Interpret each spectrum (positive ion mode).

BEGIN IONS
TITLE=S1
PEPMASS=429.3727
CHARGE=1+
57.0706 11 C4H9+
71.0862 10 C5H11+
85.1017 6 C6H13+
95.0862 6 C7H11+
97.0112 100
149.0965 7 C10H13O+
163.1119 17 C11H15O+
165.0913 89 C10H13O2+
175.1118 6 C12H15O+
177.0914 10 C11H13O2+
191.1071 11 C12H15O2+
205.1225 13 C13H17O2+
219.1389 7 C14H19O2+
429.3736 32 C29H49O2+ precursor
END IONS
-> Composition C29H49O2+; not identified further. Likely class: Prenol lipids. tR 526 s.
Possible structures (probability): Cc1c(C)c2c(c(C)c1O)C=CC(C)(CCCC(C)CCCC(C)CCCC(C)C)O2 as [M+H]+, p=12%; Tocopherylquinone, CC1=C(C)C(=O)C(CCC(C)(O)CCCC(C)CCCC(C)CCCC(C)C)=C(C)C1=O as [M+H-H2O]+, p=9%; Cc1c(C)c2c(c(C)c1O)CCC(C)(CCCC(C)CCCC(C)CCCC(C)(C)O)O2 as [M+H-H2O]+, p=4%; 13-hydroxy-alpha-tocopherol, Cc1c(C)c2c(c(C)c1O)CCC(C)(CCCC(C)CCCC(C)CCCC(C)CO)O2 as [M+H-H2O]+, p=3%; not listed, p=72%

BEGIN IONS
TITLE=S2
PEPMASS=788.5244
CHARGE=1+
86.0970 8 C5H12N+
125.0001 3
184.0736 100 C5H15NO4P+
END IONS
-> Tentative composition C45H75NO8P+. The spectrum may be mixed. tR 527 s.

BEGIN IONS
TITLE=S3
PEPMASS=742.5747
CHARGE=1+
86.0970 6 C5H12N+
184.0736 100 C5H15NO4P+
END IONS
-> Probably PC O-34:3, C42H80NO7P, as [M+H]+. tR 596 s.

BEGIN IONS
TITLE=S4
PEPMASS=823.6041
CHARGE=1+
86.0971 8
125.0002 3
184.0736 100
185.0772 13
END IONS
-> Tentative composition C47H85NO8P+. tR 609 s.

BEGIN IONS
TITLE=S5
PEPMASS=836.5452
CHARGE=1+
86.0971 6 C5H12N+
125.0003 3
184.0736 100 C5H15NO4P+
185.0772 7
651.5351 5
END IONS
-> C46H79NO10P+; most likely C46H78NO10P as [M+H]+. No structure assigned. Likely class: Glycerophospholipids. A better scan would help confirm this. The spectrum may be mixed. tR 621 s.

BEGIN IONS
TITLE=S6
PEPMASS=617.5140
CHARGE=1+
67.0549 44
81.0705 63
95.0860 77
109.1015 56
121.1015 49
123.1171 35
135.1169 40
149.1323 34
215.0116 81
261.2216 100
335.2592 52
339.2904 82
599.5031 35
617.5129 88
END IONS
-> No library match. No formula scored well. By mass alone: 135.1169 C10H15+, 123.1171 C9H15+, 121.1015 C9H13+, 109.1015 C8H13+, 95.0860 C7H11+, 81.0705 C6H9+, 67.0549 C5H7+. tR 649 s.

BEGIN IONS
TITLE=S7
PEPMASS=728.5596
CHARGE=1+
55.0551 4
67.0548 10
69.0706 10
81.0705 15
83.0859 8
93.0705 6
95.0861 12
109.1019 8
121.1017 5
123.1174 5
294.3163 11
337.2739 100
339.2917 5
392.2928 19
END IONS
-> Composition C41H79NO7P+; not identified further. tR 686 s.

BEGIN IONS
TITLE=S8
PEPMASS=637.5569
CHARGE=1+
57.0707 66 C4H9+
67.0550 82 C5H7+
69.0343 60 C4H5O+
69.0706 60 C5H9+
79.0549 55 C6H7+
81.0705 93 C6H9+
83.0860 54 C6H11+
93.0705 74 C7H9+
95.0860 85 C7H11+
97.0653 50 C6H9O+
107.0859 45 C8H11+
121.1018 54 C9H13+
215.0675 56
307.2995 100
END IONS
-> Tentative composition C43H73O3+. tR 692 s.

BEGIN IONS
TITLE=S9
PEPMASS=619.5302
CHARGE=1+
57.0707 28 C4H9+
67.0550 20 C5H7+
71.0862 27 C5H11+
81.0705 44 C6H9+
95.0861 44 C7H11+
109.1016 33 C8H13+
121.1017 22 C9H13+
123.1172 22 C9H15+
135.1170 22 C10H15+
215.0067 26
215.0335 22
261.2216 97 C18H29O+
335.2587 52 C21H35O3+
341.3051 100
END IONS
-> Composition C39H71O5+; not identified further. Likely class: Glycerolipids. tR 693 s.

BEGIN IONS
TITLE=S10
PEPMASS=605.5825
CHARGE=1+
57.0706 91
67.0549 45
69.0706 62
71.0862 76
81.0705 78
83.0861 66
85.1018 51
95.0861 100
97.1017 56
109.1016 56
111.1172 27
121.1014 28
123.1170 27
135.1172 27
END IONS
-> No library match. No formula scored well. By mass alone: 135.1172 C10H15+, 123.1170 C9H15+, 121.1014 C9H13+, 111.1172 C8H15+, 109.1016 C8H13+, 97.1017 C7H13+, 95.0861 C7H11+, 85.1018 C6H13+, 83.0861 C6H11+, 81.0705 C6H9+, 71.0862 C5H11+, 69.0706 C5H9+, 67.0549 C5H7+, 57.0706 C4H9+. The spectrum may be mixed. tR 697 s.

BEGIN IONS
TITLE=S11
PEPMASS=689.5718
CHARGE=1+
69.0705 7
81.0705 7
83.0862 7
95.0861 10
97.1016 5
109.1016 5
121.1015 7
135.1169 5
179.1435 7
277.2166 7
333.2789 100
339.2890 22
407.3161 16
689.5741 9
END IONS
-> Composition C43H77O6+; not identified further. tR 709 s.

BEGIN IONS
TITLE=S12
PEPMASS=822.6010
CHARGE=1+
57.0706 10 C4H9+
67.0549 6 C5H7+
71.0863 11 C5H11+
81.0705 11 C6H9+
85.1018 8 C6H13+
86.0969 9 C5H12N+
91.0547 7 C7H7+
95.0862 12 C7H11+
109.1016 7 C8H13+
184.0735 100 C5H15NO4P+
264.2690 12 C18H34N+
265.2717 11
369.3361 7
681.5813 54
END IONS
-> Tentative composition C47H85NO8P+. tR 710 s.

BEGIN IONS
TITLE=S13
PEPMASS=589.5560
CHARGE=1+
57.0707 54 C4H9+
67.0550 63 C5H7+
69.0342 58 C4H5O+
69.0706 76 C5H9+
81.0705 87 C6H9+
83.0862 69 C6H11+
93.0704 46 C7H9+
95.0861 100 C7H11+
97.0654 50 C6H9O+
97.1017 58 C7H13+
109.1016 45 C8H13+
121.1016 59 C9H13+
135.1171 50 C10H15+
307.2997 87
END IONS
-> C39H73O3+; most likely C39H72O3 as [M+H]+. No structure assigned. tR 717 s.
Possible structures for C39H72O3 [M+H]+ (probability): CCCCCCCCC=CCCCCCCCC(=O)CCCOC(=O)CCCCCCCC=CCCCCCCCC (in silico), p=12%; 19-(hydroxymethyl)octatriaconta-9,29-diene-18,21-dione, CCCCCCCCC=CCCCCCCCC(=O)CC(CO)C(=O)CCCCCCCC=CCCCCCCCC, p=7%; CCCCCCCCC=CCCCCCCCC(=O)C(C)(CO)C(=O)CCCCCCCC=CCCCCCCCC, p=6%; not listed, p=75%

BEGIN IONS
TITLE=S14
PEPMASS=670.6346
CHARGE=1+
60.0451 78 C2H6NO+
83.0862 6 C6H11+
105.0702 10 C8H9+
266.2833 13
278.2844 44
279.2683 15
284.2958 6 C18H38NO+
296.2950 100
314.3058 34 C19H40NO2+
356.3524 7
386.3425 7
387.3438 13
634.6153 18 C41H80NO3+ (loss of 2 H2O)
652.6249 59 C41H82NO4+ (loss of H2O)
END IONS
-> Composition C41H84NO5+; not identified further. Likely class: Sphingolipids. tR 722 s.

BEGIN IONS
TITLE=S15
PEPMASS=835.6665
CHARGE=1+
86.0971 29 C5H12N+
146.9820 26 C2H5NaO4P+
184.0737 56
185.0769 6
612.6058 4
652.6006 100
776.5941 48 C44H84NNaO6P+ (loss of C3H9N)
835.6620 8 C47H93N2NaO6P+ precursor
END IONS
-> Composition C47H93N2NaO6P+; not identified further. tR 722 s.

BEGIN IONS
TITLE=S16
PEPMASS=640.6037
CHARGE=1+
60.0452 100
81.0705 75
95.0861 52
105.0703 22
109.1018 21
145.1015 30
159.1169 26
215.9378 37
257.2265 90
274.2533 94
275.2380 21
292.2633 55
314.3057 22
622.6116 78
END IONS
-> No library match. No formula scored well. By mass alone: 145.1015 C11H13+, 109.1018 C8H13+, 105.0703 C8H9+, 95.0861 C7H11+, 81.0705 C6H9+, 60.0452 C2H6NO+. tR 736 s.

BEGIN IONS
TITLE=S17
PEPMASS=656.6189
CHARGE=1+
57.0706 17 C4H9+
60.0452 66 C2H6NO+
71.0861 14 C5H11+
95.0859 12 C7H11+
252.2696 13 C17H34N+
264.2690 100 C18H34N+
282.2795 80 C18H36NO+
293.2263 12
294.2301 13
300.2895 28
311.2370 17
312.2409 23
620.5969 10
638.6088 56 C40H80NO4+ (loss of H2O)
END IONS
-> A weak lead: Cer 40:0;O4, C40H81NO5, [M+H]+. tR 738 s.

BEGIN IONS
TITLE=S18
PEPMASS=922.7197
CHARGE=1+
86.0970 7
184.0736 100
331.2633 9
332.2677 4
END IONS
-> A weak lead: PC 46:5, C54H98NO8P, [M+H]+. The selected precursor is its M+2 isotope peak. tR 758 s.

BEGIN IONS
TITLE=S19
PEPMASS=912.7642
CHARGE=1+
67.0550 72 C5H7+
79.0550 69 C6H7+
81.0705 98 C6H9+
91.0549 100 C7H7+
93.0704 83 C7H9+
95.0862 91 C7H11+
105.0702 67 C8H9+
107.0861 50 C8H11+
119.0859 78 C9H11+
121.1017 57 C9H13+
131.0856 57 C10H11+
133.1015 57 C10H13+
161.1325 50 C12H17+
593.4507 52
END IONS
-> Tentative composition C57H102NO7+. The spectrum may be mixed. tR 763 s.

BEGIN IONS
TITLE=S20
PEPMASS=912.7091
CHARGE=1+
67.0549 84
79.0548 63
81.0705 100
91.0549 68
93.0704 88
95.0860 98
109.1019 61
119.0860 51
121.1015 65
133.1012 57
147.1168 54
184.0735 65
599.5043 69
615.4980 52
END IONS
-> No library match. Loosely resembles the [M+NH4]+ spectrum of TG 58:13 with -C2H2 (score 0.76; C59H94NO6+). No formula scored well. By mass alone: 121.1015 C9H13+, 119.0860 C9H11+, 109.1019 C8H13+, 95.0860 C7H11+, 93.0704 C7H9+, 91.0549 C7H7+, 81.0705 C6H9+, 79.0548 C6H7+, 67.0549 C5H7+. The spectrum may be mixed. tR 771 s.

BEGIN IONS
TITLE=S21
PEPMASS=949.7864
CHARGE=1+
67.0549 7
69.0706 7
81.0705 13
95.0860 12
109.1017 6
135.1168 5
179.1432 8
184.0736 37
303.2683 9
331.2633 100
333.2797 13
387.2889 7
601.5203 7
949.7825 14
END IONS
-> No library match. No formula scored well. By mass alone: 109.1017 C8H13+, 95.0860 C7H11+, 81.0705 C6H9+, 69.0706 C5H9+, 67.0549 C5H7+. tR 782 s.

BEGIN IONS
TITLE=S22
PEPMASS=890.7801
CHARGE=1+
67.0549 83 C5H7+
69.0707 47 C5H9+
79.0550 60 C6H7+
81.0705 99 C6H9+
91.0547 48 C7H7+
93.0706 77 C7H9+
95.0860 100 C7H11+
107.0860 49 C8H11+
109.1017 66 C8H13+
119.0859 49 C9H11+
121.1016 81 C9H13+
135.1168 48 C10H15+
545.4590 75 C35H61O4+
595.4738 68
END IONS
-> C55H104NO7+; most likely C55H100O7 as [M+NH4]+. No structure assigned. A better scan would help confirm this. The spectrum may be mixed. tR 810 s.

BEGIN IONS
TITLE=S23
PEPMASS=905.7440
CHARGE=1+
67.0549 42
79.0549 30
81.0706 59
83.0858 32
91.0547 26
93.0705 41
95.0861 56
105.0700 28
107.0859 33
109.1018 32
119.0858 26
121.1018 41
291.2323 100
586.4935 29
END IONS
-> Tentative composition C58H98NO6+. tR 816 s.

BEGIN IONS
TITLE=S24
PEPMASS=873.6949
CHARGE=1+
67.0551 8 C5H7+
81.0704 8 C6H9+
95.0861 12 C7H11+
109.1020 7 C8H13+
121.1017 8 C9H13+
135.1172 5 C10H15+
215.1583 7
215.1800 12 C16H23+
571.4749 8 C37H63O4+
573.4872 9 C35H66NaO4+
593.4581 10
595.4686 18
619.4711 8 C39H64NaO4+
873.6960 100 C55H94NaO6+ precursor
END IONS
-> Composition C55H94NaO6+; not identified further. Likely class: Glycerolipids. A better scan would help confirm this. tR 830 s.

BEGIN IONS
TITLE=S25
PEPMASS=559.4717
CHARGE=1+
57.0706 54 C4H9+
67.0549 56 C5H7+
69.0706 48 C5H9+
71.0862 38 C5H11+
79.0549 30 C6H7+
81.0705 90 C6H9+
83.0861 36 C6H11+
93.0704 50 C7H9+
95.0861 100 C7H11+
107.0860 33 C8H11+
109.1016 55 C8H13+
121.1015 44 C9H13+
135.1170 32 C10H15+
559.4727 96 C36H63O4+ precursor
END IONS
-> Tentative composition C36H63O4+. tR 834 s.

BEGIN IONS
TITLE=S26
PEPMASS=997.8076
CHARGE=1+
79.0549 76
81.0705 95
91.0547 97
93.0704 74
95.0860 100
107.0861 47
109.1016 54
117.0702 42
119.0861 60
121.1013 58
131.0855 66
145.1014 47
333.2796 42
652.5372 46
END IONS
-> Tentative composition C65H106NO6+. tR 853 s.

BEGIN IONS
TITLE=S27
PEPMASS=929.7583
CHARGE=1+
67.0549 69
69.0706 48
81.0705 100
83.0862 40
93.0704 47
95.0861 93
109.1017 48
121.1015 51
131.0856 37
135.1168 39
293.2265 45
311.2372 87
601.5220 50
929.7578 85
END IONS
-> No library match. No formula scored well. By mass alone: 131.0856 C10H11+, 121.1015 C9H13+, 109.1017 C8H13+, 95.0861 C7H11+, 93.0704 C7H9+, 83.0862 C6H11+, 81.0705 C6H9+, 69.0706 C5H9+, 67.0549 C5H7+. tR 853 s.

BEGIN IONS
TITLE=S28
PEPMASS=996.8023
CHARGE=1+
71.0863 28 C5H11+
79.0551 40 C6H7+
81.0707 41 C6H9+
91.0549 65 C7H7+
93.0707 47 C7H9+
95.0861 41 C7H11+
105.0705 30 C8H9+
109.1017 28 C8H13+
117.0704 25 C9H9+
119.0862 35 C9H11+
131.0857 37 C10H11+
133.1018 28 C10H13+
145.1014 30 C11H13+
651.5356 100
END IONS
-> Tentative composition C63H107NNaO6+. Another ion of the same compound would help confirm this. tR 865 s.

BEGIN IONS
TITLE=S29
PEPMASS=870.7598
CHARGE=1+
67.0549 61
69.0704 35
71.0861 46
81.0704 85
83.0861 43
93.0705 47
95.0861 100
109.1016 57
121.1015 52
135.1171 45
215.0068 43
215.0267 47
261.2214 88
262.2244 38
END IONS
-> Tentative composition C56H101O6+. tR 887 s.

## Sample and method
Sample origin: Danio rerio
Acquired on: Thermo Q Exactive HF-X Orbitrap
Sample metadata: material: muscle; method: reversed phase C18, positive/negative switching, lipidomics; genotype: wild type; time: 4 weeks; chromatography: Reversed phase; ACQUITY UPLC BEH C18 (100 x 2.1mm,1.7um)
Dataset: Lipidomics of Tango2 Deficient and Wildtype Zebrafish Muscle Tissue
